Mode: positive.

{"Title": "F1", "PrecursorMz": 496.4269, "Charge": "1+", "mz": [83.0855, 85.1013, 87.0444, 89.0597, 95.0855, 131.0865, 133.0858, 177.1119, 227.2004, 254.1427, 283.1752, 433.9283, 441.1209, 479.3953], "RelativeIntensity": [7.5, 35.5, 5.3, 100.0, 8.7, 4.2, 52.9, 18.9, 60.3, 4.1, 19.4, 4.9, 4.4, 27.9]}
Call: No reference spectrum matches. No formula scored well. By mass alone: 133.0858 C6H13O3+, 95.0855 C7H11+, 89.0597 C4H9O2+, 87.0444 C4H7O2+, 85.1013 C6H13+, 83.0855 C6H11+. Commonly read as 133.0858 (polyethylene glycol unit), 89.0597 (polyethylene glycol unit), though other structures fit. RT 409 s.

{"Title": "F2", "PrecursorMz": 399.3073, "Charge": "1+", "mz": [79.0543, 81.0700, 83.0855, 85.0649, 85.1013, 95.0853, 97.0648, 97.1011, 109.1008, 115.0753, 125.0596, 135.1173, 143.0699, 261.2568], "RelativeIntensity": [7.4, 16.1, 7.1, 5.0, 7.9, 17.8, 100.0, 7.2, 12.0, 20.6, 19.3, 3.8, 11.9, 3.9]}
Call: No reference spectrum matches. No formula scored well. By mass alone: 125.0596 C7H9O2+, 115.0753 C6H11O2+, 109.1008 C8H13+, 97.1011 C7H13+, 97.0648 C6H9O+, 95.0853 C7H11+, 85.1013 C6H13+, 85.0649 C5H9O+, 83.0855 C6H11+, 81.0700 C6H9+, 79.0543 C6H7+. RT 462 s.

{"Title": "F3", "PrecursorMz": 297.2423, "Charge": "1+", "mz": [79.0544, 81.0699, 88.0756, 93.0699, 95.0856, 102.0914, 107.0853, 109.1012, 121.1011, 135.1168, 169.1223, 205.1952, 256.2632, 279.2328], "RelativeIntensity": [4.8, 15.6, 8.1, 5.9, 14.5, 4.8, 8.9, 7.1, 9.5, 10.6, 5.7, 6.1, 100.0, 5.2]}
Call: Tentative composition C18H33O3+. Some main peaks are unassigned, so the spectrum may be mixed. RT 421 s.

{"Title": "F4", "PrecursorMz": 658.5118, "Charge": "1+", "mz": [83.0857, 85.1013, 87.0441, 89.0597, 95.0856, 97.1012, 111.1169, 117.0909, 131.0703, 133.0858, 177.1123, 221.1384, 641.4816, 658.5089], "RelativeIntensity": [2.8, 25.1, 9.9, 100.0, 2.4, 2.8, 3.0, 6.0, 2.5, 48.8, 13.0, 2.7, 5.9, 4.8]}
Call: [M+NH4]+ of C33H68O11; a weak lead is C13-Alcohol-10-ethoxylate, CCCCCCCCCCCCCOCCOCCOCCOCCOCCOCCOCCOCCOCCOCCO or something close to it. Class: Organooxygen compounds. (p = 0.52). RT 387 s.
Chance of each structure for C33H68O11 [M+NH4]+: 0.41 C13-Alcohol-10-ethoxylate, CCCCCCCCCCCCCOCCOCCOCCOCCOCCOCCOCCOCCOCCOCCO | 0.05 CC(C)CCCCCCCCCCOCCOCCOCCOCCOCCOCCOCCOCCOCCOCCO | 0.54 other
Fragment ions: 85.1013 = C6H13+ | 87.0441 = C4H7O2+ | 89.0597 = C4H9O2+ | 117.0909 = C6H13O2+ | 133.0858 = C6H13O3+ | 177.1123 = C8H17O4+ | 641.4816 = C33H69O11+ loss of NH3 | 658.5089 = C33H72NO11+ (precursor)

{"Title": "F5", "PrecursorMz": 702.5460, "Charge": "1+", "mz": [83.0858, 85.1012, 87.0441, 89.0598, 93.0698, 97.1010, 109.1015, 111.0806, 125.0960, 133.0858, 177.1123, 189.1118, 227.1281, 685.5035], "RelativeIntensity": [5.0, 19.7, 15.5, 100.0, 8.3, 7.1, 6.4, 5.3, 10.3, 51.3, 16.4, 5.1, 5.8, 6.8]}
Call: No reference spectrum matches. No formula scored well. By mass alone: 133.0858 C6H13O3+, 111.0806 C7H11O+, 109.1015 C8H13+, 97.1010 C7H13+, 93.0698 C7H9+, 89.0598 C4H9O2+, 87.0441 C4H7O2+, 85.1012 C6H13+. Commonly read as 133.0858 (polyethylene glycol unit), 89.0598 (polyethylene glycol unit), though other structures fit. RT 397 s.

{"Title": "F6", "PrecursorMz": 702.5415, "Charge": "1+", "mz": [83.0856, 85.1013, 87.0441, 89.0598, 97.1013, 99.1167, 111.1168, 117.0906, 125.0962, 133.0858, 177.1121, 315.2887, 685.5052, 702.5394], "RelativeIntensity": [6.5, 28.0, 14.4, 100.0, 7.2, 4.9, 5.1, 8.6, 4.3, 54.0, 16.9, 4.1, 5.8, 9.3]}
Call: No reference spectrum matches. No formula scored well. By mass alone: 133.0858 C6H13O3+, 111.1168 C8H15+, 97.1013 C7H13+, 89.0598 C4H9O2+, 87.0441 C4H7O2+, 85.1013 C6H13+, 83.0856 C6H11+. Commonly read as 133.0858 (polyethylene glycol unit), 89.0598 (polyethylene glycol unit), though other structures fit. RT 393 s.

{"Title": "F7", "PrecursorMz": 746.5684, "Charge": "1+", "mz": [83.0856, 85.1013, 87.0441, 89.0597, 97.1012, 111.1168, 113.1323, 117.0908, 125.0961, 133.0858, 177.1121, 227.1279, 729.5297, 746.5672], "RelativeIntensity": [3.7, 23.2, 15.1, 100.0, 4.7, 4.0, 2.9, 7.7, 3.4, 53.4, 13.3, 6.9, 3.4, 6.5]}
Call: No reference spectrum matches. No formula scored well. By mass alone: 133.0858 C6H13O3+, 117.0908 C6H13O2+, 89.0597 C4H9O2+, 87.0441 C4H7O2+, 85.1013 C6H13+. Commonly read as 133.0858 (polyethylene glycol unit), 89.0597 (polyethylene glycol unit), though other structures fit. RT 385 s.

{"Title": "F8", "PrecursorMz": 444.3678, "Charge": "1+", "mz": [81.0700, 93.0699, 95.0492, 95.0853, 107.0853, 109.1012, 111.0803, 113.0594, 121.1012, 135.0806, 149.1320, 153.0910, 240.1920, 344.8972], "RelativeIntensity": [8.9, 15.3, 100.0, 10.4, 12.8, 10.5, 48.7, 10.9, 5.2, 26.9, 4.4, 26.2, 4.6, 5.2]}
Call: Tentative composition C23H51NNaO5+. Another ion of the same compound would help confirm this. (p = 0.54). RT 462 s.
Fragment ions: 81.0700 = C6H9+ | 93.0699 = C7H9+ | 95.0492 = C6H7O+ | 95.0853 = C7H11+ | 107.0853 = C8H11+ | 109.1012 = C8H13+ | 111.0803 = C7H11O+ | 113.0594 = C6H9O2+ | 149.1320 = C11H17+ | 153.0910 = C9H13O2+

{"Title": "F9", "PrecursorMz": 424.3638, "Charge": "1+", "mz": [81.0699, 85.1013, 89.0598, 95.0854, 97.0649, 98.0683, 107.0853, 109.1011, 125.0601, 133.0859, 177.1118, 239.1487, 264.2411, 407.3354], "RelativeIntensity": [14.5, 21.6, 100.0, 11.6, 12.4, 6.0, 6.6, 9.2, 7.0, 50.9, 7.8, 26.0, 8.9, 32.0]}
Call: [M+NH4]+ of C22H46O6; probably Laureth-5, CCCCCCCCCCCCOCCOCCOCCOCCOCCO or a near isomer. Class: Organooxygen compounds. (p = 0.78). RT 384 s.
Chance of each structure for C22H46O6 [M+NH4]+: 0.78 Laureth-5, CCCCCCCCCCCCOCCOCCOCCOCCOCCO | 0.22 other
Fragment ions: 81.0699 = C6H9+ | 85.1013 = C6H13+ | 95.0854 = C7H11+ | 97.0649 = C6H9O+ | 107.0853 = C8H11+ | 109.1011 = C8H13+ | 125.0601 = C7H9O2+ | 239.1487 = C10H23O6+ | 407.3354 = C22H47O6+ loss of NH3

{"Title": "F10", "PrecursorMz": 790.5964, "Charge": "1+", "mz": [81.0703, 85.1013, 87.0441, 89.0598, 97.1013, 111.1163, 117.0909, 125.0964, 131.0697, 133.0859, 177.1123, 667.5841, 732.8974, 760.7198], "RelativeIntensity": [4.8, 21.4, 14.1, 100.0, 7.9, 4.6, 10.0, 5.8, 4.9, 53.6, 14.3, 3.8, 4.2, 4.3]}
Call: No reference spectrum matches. No formula scored well. By mass alone: 133.0859 C6H13O3+, 117.0909 C6H13O2+, 97.1013 C7H13+, 89.0598 C4H9O2+, 87.0441 C4H7O2+, 85.1013 C6H13+. Commonly read as 133.0859 (polyethylene glycol unit), 89.0598 (polyethylene glycol unit), though other structures fit. RT 391 s.

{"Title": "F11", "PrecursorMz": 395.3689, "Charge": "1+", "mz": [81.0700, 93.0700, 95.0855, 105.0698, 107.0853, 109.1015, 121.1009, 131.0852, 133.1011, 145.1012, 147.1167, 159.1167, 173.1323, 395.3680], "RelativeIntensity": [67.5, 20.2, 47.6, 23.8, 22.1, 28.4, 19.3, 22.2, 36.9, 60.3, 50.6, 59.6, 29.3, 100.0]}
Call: Ion C29H47+, likely [M+H-2H2O]+ of C29H50O2; structure open. Class: Steroids and steroid derivatives. (p = 0.85). RT 418 s.
Fragment ions: 81.0700 = C6H9+ | 93.0700 = C7H9+ | 95.0855 = C7H11+ | 105.0698 = C8H9+ | 107.0853 = C8H11+ | 109.1015 = C8H13+ | 131.0852 = C10H11+ | 133.1011 = C10H13+ | 145.1012 = C11H13+ | 147.1167 = C11H15+ | 159.1167 = C12H15+ | 173.1323 = C13H17+ | 395.3680 = C29H47+ (precursor)

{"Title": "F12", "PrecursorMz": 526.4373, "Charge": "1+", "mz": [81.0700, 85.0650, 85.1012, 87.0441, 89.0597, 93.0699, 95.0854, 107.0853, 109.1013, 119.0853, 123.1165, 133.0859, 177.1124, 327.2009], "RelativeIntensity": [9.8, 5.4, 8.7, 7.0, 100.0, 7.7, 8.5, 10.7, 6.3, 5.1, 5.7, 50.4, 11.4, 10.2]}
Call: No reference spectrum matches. No formula scored well. By mass alone: 133.0859 C6H13O3+, 123.1165 C9H15+, 119.0853 C9H11+, 109.1013 C8H13+, 107.0853 C8H11+, 95.0854 C7H11+, 93.0699 C7H9+, 89.0597 C4H9O2+, 87.0441 C4H7O2+, 85.1012 C6H13+, 85.0650 C5H9O+, 81.0700 C6H9+. Commonly read as 133.0859 (polyethylene glycol unit), 89.0597 (polyethylene glycol unit), though other structures fit. RT 410 s.

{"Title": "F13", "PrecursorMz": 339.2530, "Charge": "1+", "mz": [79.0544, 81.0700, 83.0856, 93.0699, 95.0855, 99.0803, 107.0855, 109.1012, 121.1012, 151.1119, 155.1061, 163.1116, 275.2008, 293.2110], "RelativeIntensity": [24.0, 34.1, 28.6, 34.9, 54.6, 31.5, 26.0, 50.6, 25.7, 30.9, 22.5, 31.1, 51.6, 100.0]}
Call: A weak lead: FA 18:3;O2 ethyl ester, C20H34O4, [M+H]+. (p = 0.51). RT 360 s.
Fragment ions: 79.0544 = C6H7+ | 81.0700 = C6H9+ | 83.0856 = C6H11+ | 93.0699 = C7H9+ | 95.0855 = C7H11+ | 99.0803 = C6H11O+ | 107.0855 = C8H11+ | 109.1012 = C8H13+ | 151.1119 = C10H15O+ | 155.1061 = C9H15O2+ | 163.1116 = C11H15O+ | 275.2008 = C18H27O2+ loss of C2H8O2 | 293.2110 = C18H29O3+ loss of C2H6O

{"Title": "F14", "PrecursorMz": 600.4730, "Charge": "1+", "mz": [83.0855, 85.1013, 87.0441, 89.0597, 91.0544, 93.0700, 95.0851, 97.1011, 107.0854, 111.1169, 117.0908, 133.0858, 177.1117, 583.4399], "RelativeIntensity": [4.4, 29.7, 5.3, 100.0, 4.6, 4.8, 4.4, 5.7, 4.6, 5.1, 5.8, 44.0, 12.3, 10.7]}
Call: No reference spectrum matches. No formula scored well. By mass alone: 133.0858 C6H13O3+, 117.0908 C6H13O2+, 111.1169 C8H15+, 97.1011 C7H13+, 89.0597 C4H9O2+, 87.0441 C4H7O2+, 85.1013 C6H13+. Commonly read as 133.0858 (polyethylene glycol unit), 89.0597 (polyethylene glycol unit), though other structures fit. RT 373 s.

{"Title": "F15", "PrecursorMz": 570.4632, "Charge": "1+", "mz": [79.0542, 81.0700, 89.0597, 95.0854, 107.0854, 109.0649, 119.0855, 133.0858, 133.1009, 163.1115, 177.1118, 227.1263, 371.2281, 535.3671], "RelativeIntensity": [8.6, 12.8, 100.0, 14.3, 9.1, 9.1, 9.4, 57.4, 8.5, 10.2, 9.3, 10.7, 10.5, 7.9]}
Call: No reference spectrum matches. No formula scored well. By mass alone: 133.1009 C10H13+, 133.0858 C6H13O3+, 119.0855 C9H11+, 109.0649 C7H9O+, 107.0854 C8H11+, 95.0854 C7H11+, 89.0597 C4H9O2+, 81.0700 C6H9+, 79.0542 C6H7+. Commonly read as 133.0858 (polyethylene glycol unit), 89.0597 (polyethylene glycol unit), though other structures fit. RT 409 s.

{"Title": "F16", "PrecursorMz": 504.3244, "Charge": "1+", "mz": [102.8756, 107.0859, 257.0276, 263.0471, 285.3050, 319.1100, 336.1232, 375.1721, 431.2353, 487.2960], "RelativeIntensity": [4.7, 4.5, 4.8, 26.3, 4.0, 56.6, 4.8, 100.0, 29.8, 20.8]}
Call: [M+NH4]+ of C29H43O4P; best candidate, uncertain: CC(C)(C)c1cc2c(c(C(C)(C)C)c1)OP(=O)(O)Oc1c(cc(C(C)(C)C)cc1C(C)(C)C)C2. (p = 0.63). RT 421 s.
Chance of each structure for C29H43O4P [M+NH4]+: 0.63 CC(C)(C)c1cc2c(c(C(C)(C)C)c1)OP(=O)(O)Oc1c(cc(C(C)(C)C)cc1C(C)(C)C)C2 | 0.37 other
Fragment ions: 107.0859 = C8H11+ | 263.0471 = C13H12O4P+ | 319.1100 = C17H20O4P+ | 375.1721 = C21H28O4P+ | 431.2353 = C25H36O4P+ loss of C4H11N | 487.2960 = C29H44O4P+ loss of NH3

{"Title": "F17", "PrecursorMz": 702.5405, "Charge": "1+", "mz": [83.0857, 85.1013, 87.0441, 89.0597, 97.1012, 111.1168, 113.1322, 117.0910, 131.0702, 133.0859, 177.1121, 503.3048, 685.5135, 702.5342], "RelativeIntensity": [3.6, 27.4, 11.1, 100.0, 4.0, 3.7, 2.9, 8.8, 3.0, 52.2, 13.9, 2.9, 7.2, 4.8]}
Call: Ion C35H76NO12+, likely [M+NH4]+ of C35H72O12; structure open. Class: Organooxygen compounds. (p = 0.80). RT 386 s.
Chance of each structure for C35H72O12 [M+NH4]+: 0.47 CCCCCCCCCCCCCOCCOCCOCCOCCOCCOCCOCCOCCOCCOCCOCCO | 0.04 CC(C)CCCCCCCCCCOCCOCCOCCOCCOCCOCCOCCOCCOCCOCCOCCO | 0.49 other
Fragment ions: 85.1013 = C6H13+ | 87.0441 = C4H7O2+ | 89.0597 = C4H9O2+ | 97.1012 = C7H13+ | 117.0910 = C6H13O2+ | 133.0859 = C6H13O3+ | 177.1121 = C8H17O4+ | 702.5342 = C35H76NO12+ (precursor)

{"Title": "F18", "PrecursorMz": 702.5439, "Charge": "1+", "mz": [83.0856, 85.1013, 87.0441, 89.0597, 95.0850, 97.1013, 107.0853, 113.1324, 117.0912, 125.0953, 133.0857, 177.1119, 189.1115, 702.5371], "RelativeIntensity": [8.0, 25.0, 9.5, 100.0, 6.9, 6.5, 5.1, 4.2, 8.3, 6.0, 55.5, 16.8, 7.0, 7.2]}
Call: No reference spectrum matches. No formula scored well. By mass alone: 133.0857 C6H13O3+, 117.0912 C6H13O2+, 107.0853 C8H11+, 97.1013 C7H13+, 95.0850 C7H11+, 89.0597 C4H9O2+, 87.0441 C4H7O2+, 85.1013 C6H13+, 83.0856 C6H11+. Commonly read as 133.0857 (polyethylene glycol unit), 89.0597 (polyethylene glycol unit), though other structures fit. RT 394 s.

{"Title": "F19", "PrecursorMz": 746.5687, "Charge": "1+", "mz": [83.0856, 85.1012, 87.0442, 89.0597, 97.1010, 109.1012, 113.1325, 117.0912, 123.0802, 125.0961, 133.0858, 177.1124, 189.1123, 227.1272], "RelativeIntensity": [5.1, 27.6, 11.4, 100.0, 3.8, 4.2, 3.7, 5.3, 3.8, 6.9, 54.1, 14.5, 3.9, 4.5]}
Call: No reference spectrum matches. No formula scored well. By mass alone: 133.0858 C6H13O3+, 117.0912 C6H13O2+, 89.0597 C4H9O2+, 87.0442 C4H7O2+, 85.1012 C6H13+, 83.0856 C6H11+. Commonly read as 133.0858 (polyethylene glycol unit), 89.0597 (polyethylene glycol unit), though other structures fit. RT 392 s.

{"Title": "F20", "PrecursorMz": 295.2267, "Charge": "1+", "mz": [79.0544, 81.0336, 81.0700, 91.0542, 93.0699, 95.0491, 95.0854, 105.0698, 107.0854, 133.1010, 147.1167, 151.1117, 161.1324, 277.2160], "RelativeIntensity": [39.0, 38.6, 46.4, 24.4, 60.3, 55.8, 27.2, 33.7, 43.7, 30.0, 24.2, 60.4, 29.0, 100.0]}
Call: Ion C18H31O3+, likely [M+H]+ of C18H30O3; structure open. Class: Fatty Acyls. (p = 0.97). RT 371 s.
Fragment ions: 79.0544 = C6H7+ | 81.0336 = C5H5O+ | 81.0700 = C6H9+ | 91.0542 = C7H7+ | 93.0699 = C7H9+ | 95.0491 = C6H7O+ | 95.0854 = C7H11+ | 105.0698 = C8H9+ | 107.0854 = C8H11+ | 133.1010 = C10H13+ | 147.1167 = C11H15+ | 151.1117 = C10H15O+ | 161.1324 = C12H17+ | 277.2160 = C18H29O2+ loss of H2O

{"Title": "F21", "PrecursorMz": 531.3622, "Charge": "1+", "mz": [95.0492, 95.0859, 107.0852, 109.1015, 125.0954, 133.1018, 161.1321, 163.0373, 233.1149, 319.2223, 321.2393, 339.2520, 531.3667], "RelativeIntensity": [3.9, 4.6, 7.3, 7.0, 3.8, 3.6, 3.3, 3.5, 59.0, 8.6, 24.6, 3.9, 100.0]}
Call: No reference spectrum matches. No formula scored well. By mass alone: 161.1321 C12H17+, 133.1018 C10H13+, 109.1015 C8H13+, 107.0852 C8H11+, 95.0859 C7H11+, 95.0492 C6H7O+. RT 422 s.

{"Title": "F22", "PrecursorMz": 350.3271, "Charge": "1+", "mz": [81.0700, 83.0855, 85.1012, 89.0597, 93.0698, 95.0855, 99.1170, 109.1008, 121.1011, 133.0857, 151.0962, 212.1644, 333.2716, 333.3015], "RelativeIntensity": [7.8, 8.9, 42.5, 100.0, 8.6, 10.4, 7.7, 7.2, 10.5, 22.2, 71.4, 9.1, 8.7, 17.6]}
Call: Ion C19H44NO4+, likely [M+NH4]+ of C19H40O4; structure open. Class: Organooxygen compounds. (p = 0.87). RT 400 s.
Chance of each structure for C19H40O4 [M+NH4]+: 0.50 2-[2-(2-tridecoxyethoxy)ethoxy]ethanol, CCCCCCCCCCCCCOCCOCCOCCO | 0.09 2-[2-(2-tridecan-2-yloxyethoxy)ethoxy]ethanol, CCCCCCCCCCCC(C)OCCOCCOCCO | 0.41 other
Fragment ions: 81.0700 = C6H9+ | 83.0855 = C6H11+ | 85.1012 = C6H13+ | 93.0698 = C7H9+ | 95.0855 = C7H11+ | 99.1170 = C7H15+ | 109.1008 = C8H13+ | 151.0962 = C6H15O4+

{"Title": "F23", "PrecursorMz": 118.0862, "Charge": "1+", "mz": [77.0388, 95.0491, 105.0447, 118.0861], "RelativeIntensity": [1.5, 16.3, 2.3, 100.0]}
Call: Tentative composition C5H12NO2+. RT 370 s.

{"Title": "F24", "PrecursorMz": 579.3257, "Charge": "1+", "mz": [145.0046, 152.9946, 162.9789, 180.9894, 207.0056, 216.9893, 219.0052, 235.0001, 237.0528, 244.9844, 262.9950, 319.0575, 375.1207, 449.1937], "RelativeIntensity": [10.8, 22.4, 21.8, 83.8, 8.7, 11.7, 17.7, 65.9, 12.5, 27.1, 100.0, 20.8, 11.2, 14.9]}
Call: Tentative composition C28H52O10P+. (p = 0.67). RT 447 s.
Fragment ions: 145.0046 = C5H6O3P+ | 152.9946 = C3H6O5P+ | 162.9789 = C4H4O5P+ | 180.9894 = C4H6O6P+ | 207.0056 = C6H8O6P+ | 216.9893 = C7H6O6P+ | 219.0052 = C7H8O6P+ | 235.0001 = C7H8O7P+ | 237.0528 = C8H14O6P+ | 244.9844 = C8H6O7P+ | 262.9950 = C8H8O8P+ | 449.1937 = C20H34O9P+

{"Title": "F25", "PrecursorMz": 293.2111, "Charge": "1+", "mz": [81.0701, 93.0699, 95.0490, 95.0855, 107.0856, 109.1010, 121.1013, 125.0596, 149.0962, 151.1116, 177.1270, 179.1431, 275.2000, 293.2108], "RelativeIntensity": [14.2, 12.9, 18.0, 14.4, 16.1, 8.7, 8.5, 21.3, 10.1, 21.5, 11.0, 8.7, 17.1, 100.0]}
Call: A weak lead: FA 18:4;O, C18H28O3, [M+H]+. (p = 0.52). RT 411 s.
Fragment ions: 81.0701 = C6H9+ | 93.0699 = C7H9+ | 95.0490 = C6H7O+ | 95.0855 = C7H11+ | 107.0856 = C8H11+ | 109.1010 = C8H13+ | 125.0596 = C7H9O2+ | 149.0962 = C10H13O+ | 151.1116 = C10H15O+ | 177.1270 = C12H17O+ | 179.1431 = C12H19O+ | 275.2000 = C18H27O2+ loss of H2O | 293.2108 = C18H29O3+ (precursor)

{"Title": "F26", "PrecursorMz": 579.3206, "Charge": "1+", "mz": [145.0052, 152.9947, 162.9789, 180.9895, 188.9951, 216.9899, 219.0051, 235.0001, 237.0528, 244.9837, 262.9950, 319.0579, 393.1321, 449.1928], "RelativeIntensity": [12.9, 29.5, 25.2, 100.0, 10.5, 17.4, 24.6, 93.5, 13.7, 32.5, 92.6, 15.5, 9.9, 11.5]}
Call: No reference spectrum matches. Ranked ion formulas (unconfirmed): C28H53O8P2+, score 0.22. RT 447 s.

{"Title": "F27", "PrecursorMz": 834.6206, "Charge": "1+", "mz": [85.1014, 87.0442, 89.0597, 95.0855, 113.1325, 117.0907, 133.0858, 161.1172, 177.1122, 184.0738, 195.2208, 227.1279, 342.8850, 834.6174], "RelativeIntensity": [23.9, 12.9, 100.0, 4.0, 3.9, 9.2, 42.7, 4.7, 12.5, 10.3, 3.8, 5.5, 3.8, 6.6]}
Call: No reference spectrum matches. No formula scored well. By mass alone: 133.0858 C6H13O3+, 89.0597 C4H9O2+, 87.0442 C4H7O2+, 85.1014 C6H13+. Commonly read as 133.0858 (polyethylene glycol unit), 89.0597 (polyethylene glycol unit), though other structures fit. RT 383 s.

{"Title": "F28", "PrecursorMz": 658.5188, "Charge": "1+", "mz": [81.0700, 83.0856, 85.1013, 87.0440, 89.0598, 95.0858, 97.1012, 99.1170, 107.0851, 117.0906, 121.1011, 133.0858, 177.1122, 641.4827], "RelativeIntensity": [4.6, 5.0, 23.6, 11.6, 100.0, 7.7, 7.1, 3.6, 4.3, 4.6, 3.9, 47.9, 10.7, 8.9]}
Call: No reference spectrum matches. No formula scored well. By mass alone: 133.0858 C6H13O3+, 97.1012 C7H13+, 95.0858 C7H11+, 89.0598 C4H9O2+, 87.0440 C4H7O2+, 85.1013 C6H13+, 83.0856 C6H11+. Commonly read as 133.0858 (polyethylene glycol unit), 89.0598 (polyethylene glycol unit), though other structures fit. RT 396 s.

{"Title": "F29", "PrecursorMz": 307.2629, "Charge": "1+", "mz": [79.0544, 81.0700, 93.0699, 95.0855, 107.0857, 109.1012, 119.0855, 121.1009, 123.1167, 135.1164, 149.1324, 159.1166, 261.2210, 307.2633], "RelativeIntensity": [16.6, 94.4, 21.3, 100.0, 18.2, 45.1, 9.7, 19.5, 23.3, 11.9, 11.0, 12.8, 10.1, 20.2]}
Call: Ion C20H35O2+, likely [M+H]+ of C20H34O2; structure open. Class: Fatty Acyls. (p = 0.97). RT 426 s.
Fragment ions: 79.0544 = C6H7+ | 81.0700 = C6H9+ | 93.0699 = C7H9+ | 95.0855 = C7H11+ | 107.0857 = C8H11+ | 109.1012 = C8H13+ | 119.0855 = C9H11+ | 123.1167 = C9H15+ | 135.1164 = C10H15+ | 149.1324 = C11H17+ | 159.1166 = C12H15+ | 261.2210 = C18H29O+ loss of C2H6O | 307.2633 = C20H35O2+ (precursor)

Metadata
Species named by the depositors: Homo sapiens
MS platform: Q Exactive
Extract: ethanol
Material: surface swab
Setting: house
Study: Homechem LCMS data
Keywords: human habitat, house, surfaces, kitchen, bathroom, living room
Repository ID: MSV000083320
